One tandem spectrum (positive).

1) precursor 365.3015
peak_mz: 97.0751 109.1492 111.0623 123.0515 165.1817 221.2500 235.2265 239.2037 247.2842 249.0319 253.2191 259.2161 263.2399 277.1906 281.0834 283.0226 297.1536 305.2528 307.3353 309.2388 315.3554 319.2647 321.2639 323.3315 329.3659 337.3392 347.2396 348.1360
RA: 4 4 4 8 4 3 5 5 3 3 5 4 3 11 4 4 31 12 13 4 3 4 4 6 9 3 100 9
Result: Best ion formula, uncertain: C21H42NaO3+. Another ion of the same compound would help confirm this. Some main peaks are unassigned, so the spectrum may be mixed. Observed at 31.2 min.

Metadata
Sample origin: Homo sapiens
Acquired on: LTQ Orbitrap Velos
Study design: Primary human airway epithelial cells were infected with icMERS-CoV or mock-infected and collected over a time course (0 to 48 h) for lipidomics. The design allows comparison of infected versus mock cells at matched time points.
Method: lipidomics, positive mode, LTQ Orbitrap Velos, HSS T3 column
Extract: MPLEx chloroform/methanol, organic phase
Material: primary human airway epithelial cells
Treatment: mock infection
Time: 12 h
Title: Primary human airway epithelial cells lipidome response to an icMERS coronavirus
